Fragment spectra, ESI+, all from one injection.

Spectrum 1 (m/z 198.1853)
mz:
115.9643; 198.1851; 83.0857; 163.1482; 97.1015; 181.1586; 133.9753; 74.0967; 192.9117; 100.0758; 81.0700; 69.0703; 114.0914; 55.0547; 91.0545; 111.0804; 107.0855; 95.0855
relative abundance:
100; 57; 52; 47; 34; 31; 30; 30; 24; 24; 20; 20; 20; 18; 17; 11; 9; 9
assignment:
-; precursor; C6H11+; C12H19+; C7H13+; C12H21O+; -; C4H12N+; -; C5H10NO+; C6H9+; C5H9+; C6H12NO+; C4H7+; C7H7+; C7H11O+; C8H11+; C7H11+
Call: Composition C12H24NO+; not identified further. (p = 0.99). tR 4.0 min.

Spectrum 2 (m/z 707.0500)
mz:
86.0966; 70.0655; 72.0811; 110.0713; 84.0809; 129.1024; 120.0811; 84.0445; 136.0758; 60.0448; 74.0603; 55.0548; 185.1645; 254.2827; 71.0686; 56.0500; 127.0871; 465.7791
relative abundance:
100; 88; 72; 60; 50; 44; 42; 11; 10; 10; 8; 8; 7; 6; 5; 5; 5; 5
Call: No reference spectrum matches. No formula scored well. Fragments with one fitting formula: 136.0758 C8H10NO+, 129.1024 C6H13N2O+, 127.0871 C6H11N2O+, 120.0811 C8H10N+, 110.0713 C5H8N3+, 86.0966 C5H12N+, 84.0809 C5H10N+, 84.0445 C4H6NO+, 74.0603 C3H8NO+, 72.0811 C4H10N+, 70.0655 C4H8N+, 60.0448 C2H6NO+, 56.0500 C3H6N+, 55.0548 C4H7+. Often a marker: 120.0811 (phenylalanine immonium), 110.0713 (histidine immonium), 86.0966 (leucine or isoleucine immonium); isomers are possible. tR 4.5 min.

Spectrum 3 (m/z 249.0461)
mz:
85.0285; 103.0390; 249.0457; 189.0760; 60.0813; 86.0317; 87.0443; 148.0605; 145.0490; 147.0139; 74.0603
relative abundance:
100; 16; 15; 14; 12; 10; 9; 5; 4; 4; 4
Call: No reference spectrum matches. No formula scored well. tR 0.3 min.

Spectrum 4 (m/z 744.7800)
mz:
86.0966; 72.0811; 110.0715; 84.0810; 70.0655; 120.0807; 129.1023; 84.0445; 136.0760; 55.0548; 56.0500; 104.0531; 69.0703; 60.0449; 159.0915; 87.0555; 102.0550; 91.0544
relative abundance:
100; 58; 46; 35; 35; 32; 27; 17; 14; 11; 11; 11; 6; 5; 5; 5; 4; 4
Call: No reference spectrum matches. No formula scored well. Fragments with one fitting formula: 159.0915 C10H11N2+, 136.0760 C8H10NO+, 129.1023 C6H13N2O+, 120.0807 C8H10N+, 110.0715 C5H8N3+, 86.0966 C5H12N+, 84.0810 C5H10N+, 84.0445 C4H6NO+, 72.0811 C4H10N+, 70.0655 C4H8N+, 69.0703 C5H9+, 60.0449 C2H6NO+, 56.0500 C3H6N+, 55.0548 C4H7+. Often a marker: 120.0807 (phenylalanine immonium), 110.0715 (histidine immonium), 86.0966 (leucine or isoleucine immonium); isomers are possible. tR 4.7 min.

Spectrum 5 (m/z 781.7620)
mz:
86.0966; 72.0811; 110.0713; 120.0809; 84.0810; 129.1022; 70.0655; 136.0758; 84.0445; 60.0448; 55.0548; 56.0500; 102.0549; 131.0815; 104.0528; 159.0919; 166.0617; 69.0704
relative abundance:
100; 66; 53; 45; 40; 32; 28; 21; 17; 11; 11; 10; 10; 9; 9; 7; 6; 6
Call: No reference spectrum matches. No formula scored well. Fragments with one fitting formula: 159.0919 C10H11N2+, 136.0758 C8H10NO+, 131.0815 C5H11N2O2+, 129.1022 C6H13N2O+, 120.0809 C8H10N+, 110.0713 C5H8N3+, 102.0549 C4H8NO2+, 86.0966 C5H12N+, 84.0810 C5H10N+, 84.0445 C4H6NO+, 72.0811 C4H10N+, 70.0655 C4H8N+, 69.0704 C5H9+, 60.0448 C2H6NO+, 56.0500 C3H6N+, 55.0548 C4H7+. Often a marker: 136.0758 (tyrosine immonium), 120.0809 (phenylalanine immonium), 110.0713 (histidine immonium); isomers are possible. tR 4.7 min.

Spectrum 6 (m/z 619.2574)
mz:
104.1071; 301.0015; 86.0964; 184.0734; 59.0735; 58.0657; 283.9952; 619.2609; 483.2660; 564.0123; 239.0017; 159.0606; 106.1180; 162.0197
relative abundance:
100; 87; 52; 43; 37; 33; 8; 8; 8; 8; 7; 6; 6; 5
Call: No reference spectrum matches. No formula scored well. Fragments with one fitting formula: 104.1071 C5H14NO+, 86.0964 C5H12N+, 58.0657 C3H8N+. Often a marker: 104.1071 (choline); isomers are possible. tR 5.9 min.

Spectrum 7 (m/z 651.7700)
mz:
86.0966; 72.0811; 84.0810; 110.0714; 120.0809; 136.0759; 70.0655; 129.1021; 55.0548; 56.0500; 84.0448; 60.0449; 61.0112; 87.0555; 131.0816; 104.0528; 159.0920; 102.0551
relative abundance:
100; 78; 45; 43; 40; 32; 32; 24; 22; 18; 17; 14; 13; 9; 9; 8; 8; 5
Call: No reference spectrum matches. No formula scored well. Fragments with one fitting formula: 159.0920 C10H11N2+, 136.0759 C8H10NO+, 131.0816 C5H11N2O2+, 129.1021 C6H13N2O+, 120.0809 C8H10N+, 110.0714 C5H8N3+, 87.0555 C3H7N2O+, 86.0966 C5H12N+, 84.0810 C5H10N+, 84.0448 C4H6NO+, 72.0811 C4H10N+, 70.0655 C4H8N+, 60.0449 C2H6NO+, 56.0500 C3H6N+, 55.0548 C4H7+. Often a marker: 136.0759 (tyrosine immonium), 120.0809 (phenylalanine immonium), 110.0714 (histidine immonium); isomers are possible. tR 4.7 min.

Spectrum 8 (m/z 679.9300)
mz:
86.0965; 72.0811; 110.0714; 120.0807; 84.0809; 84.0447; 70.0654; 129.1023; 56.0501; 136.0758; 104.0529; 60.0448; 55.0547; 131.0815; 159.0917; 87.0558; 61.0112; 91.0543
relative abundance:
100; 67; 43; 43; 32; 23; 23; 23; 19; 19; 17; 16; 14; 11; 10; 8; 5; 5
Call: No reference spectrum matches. No formula scored well. Fragments with one fitting formula: 159.0917 C10H11N2+, 136.0758 C8H10NO+, 131.0815 C5H11N2O2+, 129.1023 C6H13N2O+, 120.0807 C8H10N+, 110.0714 C5H8N3+, 87.0558 C3H7N2O+, 86.0965 C5H12N+, 84.0809 C5H10N+, 84.0447 C4H6NO+, 72.0811 C4H10N+, 70.0654 C4H8N+, 60.0448 C2H6NO+, 56.0501 C3H6N+, 55.0547 C4H7+. Often a marker: 136.0758 (tyrosine immonium), 120.0807 (phenylalanine immonium), 110.0714 (histidine immonium); isomers are possible. tR 4.7 min.

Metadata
Organism or sample type: Mus musculus
MS platform: Q Exactive
Method: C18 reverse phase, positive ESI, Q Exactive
Extract: methanol-water (1:1)
Material: ovary
Sex: female
Title: ABX 3D Mouse Plates 17-21
Accession: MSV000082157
